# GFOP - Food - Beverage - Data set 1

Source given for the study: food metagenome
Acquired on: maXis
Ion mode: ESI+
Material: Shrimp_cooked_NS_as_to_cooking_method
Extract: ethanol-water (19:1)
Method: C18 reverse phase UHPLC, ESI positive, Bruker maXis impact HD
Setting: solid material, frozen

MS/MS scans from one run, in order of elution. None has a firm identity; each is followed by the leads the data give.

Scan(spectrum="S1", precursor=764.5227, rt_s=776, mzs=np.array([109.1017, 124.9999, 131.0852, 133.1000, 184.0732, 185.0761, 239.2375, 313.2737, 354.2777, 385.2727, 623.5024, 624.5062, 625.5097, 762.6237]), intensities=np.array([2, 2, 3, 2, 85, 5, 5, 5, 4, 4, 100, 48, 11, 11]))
The ion is C43H75NO8P+. Estimated probability 0.99.
Peak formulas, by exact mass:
  239.2375 C16H31O+
  313.2737 C19H37O3+
  354.2777 C17H41NO4P+
  385.2727 C18H42O6P+

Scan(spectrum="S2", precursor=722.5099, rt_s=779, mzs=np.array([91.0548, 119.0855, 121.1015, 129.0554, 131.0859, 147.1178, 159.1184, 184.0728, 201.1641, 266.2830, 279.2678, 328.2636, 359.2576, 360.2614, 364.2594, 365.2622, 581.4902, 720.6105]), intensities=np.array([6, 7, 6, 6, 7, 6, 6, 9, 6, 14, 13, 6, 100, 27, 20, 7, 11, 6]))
The ion is C41H73NO7P+.

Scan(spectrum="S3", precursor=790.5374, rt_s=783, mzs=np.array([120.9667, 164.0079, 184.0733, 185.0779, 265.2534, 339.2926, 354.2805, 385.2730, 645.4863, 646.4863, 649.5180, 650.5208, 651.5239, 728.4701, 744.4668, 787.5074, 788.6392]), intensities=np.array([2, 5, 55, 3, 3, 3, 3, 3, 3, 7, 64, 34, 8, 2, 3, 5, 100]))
The ion is C45H77NO8P+.

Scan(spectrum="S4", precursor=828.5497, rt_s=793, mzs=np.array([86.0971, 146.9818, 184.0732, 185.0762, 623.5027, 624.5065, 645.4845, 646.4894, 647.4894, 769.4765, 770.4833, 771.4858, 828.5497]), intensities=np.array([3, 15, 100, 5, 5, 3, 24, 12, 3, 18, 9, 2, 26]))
Best ion formula, uncertain: C46H80NNaO8P+. Estimated probability 0.89.
Peak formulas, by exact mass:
  146.9818 C2H5NaO4P+
  645.4845 C34H71NaO7P+
  828.5497 C46H80NNaO8P+ precursor

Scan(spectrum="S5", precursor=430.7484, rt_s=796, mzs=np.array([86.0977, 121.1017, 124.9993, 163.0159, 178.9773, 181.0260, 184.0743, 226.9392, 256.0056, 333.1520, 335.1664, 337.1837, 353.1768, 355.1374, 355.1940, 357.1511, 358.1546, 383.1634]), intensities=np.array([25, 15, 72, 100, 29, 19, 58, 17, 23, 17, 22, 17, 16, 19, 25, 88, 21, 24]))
Low-mass fragments fit 121.1017 C9H13+. No formula scored well. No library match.

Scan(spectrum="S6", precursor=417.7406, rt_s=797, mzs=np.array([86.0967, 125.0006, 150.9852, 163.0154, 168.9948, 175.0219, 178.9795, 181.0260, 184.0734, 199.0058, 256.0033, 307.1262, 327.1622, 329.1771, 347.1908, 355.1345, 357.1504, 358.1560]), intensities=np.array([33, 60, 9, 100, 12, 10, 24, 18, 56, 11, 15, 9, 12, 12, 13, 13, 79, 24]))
Low-mass fragments fit 86.0967 C5H12N+. No formula scored well. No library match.
